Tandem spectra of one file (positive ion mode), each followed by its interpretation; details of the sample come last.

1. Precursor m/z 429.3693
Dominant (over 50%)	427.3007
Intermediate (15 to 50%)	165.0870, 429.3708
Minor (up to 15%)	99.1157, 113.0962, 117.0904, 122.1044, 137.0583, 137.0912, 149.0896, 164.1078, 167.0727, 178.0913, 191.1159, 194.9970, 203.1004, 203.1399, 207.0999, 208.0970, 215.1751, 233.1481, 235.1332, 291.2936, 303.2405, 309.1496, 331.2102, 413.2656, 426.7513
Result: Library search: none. Formula: undetermined. Fragments with one fitting formula: 113.0962 C7H13O+, 99.1157 C7H15+. tR 9.1 min.

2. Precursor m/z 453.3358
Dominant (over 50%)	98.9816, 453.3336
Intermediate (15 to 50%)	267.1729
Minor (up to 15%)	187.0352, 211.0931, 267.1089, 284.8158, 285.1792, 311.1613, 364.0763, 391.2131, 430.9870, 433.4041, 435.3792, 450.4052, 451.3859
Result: Best ion formula, uncertain: C30H45O3+. This scan alone may not settle the call. Much of the strong signal is not assigned to this ion. tR 9.1 min.

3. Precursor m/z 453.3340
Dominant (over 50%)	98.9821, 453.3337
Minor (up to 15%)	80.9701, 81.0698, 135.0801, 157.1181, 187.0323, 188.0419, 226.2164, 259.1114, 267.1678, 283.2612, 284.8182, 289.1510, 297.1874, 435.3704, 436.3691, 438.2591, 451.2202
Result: Best ion formula, uncertain: C30H45O3+. This scan alone may not settle the call. Much of the strong signal is not assigned to this ion. tR 9.2 min.

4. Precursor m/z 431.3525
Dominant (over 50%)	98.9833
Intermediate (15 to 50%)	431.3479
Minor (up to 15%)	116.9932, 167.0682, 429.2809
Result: Best ion formula, uncertain: C28H47O3+. This scan alone may not settle the call. Much of the strong signal is not assigned to this ion. tR 9.2 min.

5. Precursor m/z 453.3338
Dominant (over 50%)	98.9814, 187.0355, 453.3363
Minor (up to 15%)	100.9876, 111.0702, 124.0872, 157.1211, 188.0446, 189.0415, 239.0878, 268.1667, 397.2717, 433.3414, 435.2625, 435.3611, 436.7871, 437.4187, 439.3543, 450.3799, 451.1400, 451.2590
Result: Best ion formula, uncertain: C30H45O3+. This scan alone may not settle the call. Much of the strong signal is not assigned to this ion. tR 9.2 min.

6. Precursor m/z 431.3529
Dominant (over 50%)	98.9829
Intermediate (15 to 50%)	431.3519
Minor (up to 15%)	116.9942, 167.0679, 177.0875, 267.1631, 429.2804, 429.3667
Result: Best ion formula, uncertain: C28H47O3+. This scan alone may not settle the call. Much of the strong signal is not assigned to this ion. tR 9.2 min.

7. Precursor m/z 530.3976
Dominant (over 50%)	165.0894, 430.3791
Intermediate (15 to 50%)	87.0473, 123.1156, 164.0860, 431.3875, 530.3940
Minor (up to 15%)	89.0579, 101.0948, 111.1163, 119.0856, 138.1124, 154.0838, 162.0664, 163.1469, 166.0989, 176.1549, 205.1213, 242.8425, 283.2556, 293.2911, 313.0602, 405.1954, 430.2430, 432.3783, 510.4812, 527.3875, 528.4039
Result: Best ion formula, uncertain: C34H53NNaO2+. Another ion of the same compound would help confirm this. tR 9.2 min.

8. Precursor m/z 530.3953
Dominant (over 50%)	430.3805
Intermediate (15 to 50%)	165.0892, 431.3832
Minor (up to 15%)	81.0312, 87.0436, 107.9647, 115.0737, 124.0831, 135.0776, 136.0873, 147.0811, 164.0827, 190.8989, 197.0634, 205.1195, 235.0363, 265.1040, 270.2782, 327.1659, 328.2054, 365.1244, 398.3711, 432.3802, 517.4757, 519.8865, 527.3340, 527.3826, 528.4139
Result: Best ion formula, uncertain: C34H53NNaO2+. Another ion of the same compound would help confirm this. tR 9.2 min.
Peak assignments: 430.3805: C29H50O2+• | 270.2782: C17H36NO+ | 205.1195: C11H18NaO2+ | 165.0892: C8H14NaO2+ | 147.0811: C10H11O+ | 135.0776: C7H12NaO+ | 87.0436: C4H7O2+ | 81.0312: C3H6NaO+

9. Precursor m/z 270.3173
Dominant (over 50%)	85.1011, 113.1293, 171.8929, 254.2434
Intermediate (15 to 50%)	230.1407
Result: Composition C18H40N+; not identified further. This scan alone may not settle the call. tR 9.3 min.

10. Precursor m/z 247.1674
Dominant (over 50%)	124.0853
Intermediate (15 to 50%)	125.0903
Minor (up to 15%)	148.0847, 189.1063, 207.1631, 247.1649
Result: Best ion formula, uncertain: C12H19N6+. This scan alone may not settle the call. Much of the strong signal is not assigned to this ion. tR 9.3 min.

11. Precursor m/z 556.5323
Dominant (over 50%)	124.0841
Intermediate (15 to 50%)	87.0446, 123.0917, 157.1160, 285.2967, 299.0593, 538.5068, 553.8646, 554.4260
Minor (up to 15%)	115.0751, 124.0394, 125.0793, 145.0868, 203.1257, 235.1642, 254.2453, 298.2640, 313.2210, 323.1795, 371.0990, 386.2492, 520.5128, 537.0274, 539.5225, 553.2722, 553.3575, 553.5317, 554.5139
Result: Best ion formula, uncertain: C34H70NO4+. This scan alone may not settle the call. Much of the strong signal is not assigned to this ion. tR 9.3 min.

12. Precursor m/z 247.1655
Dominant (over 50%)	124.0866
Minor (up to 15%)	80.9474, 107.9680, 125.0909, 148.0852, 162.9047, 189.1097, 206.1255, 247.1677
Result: Best ion formula, uncertain: C12H19N6+. This scan alone may not settle the call. tR 9.4 min.
Peak assignments: 247.1677: precursor | 124.0866: C6H10N3+ loss of C6H9N3

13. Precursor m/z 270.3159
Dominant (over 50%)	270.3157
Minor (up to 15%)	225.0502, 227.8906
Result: Best ion formula, uncertain: C18H40N+. This scan alone may not settle the call. tR 9.4 min.

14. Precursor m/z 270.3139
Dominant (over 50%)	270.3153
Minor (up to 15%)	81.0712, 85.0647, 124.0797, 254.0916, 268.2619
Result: Best ion formula, uncertain: C18H40N+. This scan alone may not settle the call. tR 9.4 min.

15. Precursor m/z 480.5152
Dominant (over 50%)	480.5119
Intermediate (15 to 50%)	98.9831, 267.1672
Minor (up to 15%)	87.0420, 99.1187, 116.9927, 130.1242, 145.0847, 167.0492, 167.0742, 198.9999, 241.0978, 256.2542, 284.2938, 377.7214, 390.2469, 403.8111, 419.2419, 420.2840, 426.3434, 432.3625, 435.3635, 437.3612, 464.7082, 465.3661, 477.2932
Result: Best ion formula, uncertain: C32H66NO+. This scan alone may not settle the call. tR 9.5 min.

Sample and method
Sample origin: Homo sapiens
MS platform: maXis impact HD
Preparation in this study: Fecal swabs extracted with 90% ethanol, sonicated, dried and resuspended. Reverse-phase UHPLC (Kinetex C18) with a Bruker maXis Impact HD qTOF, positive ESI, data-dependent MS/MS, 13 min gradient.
Material: stool (fecal swab)
Method: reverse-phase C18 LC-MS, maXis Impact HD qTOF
Extract: 90% ethanol-water
Data set: American Gut Phase 1 - Metabolomics
Keywords: human, stool, fecal, metabolome
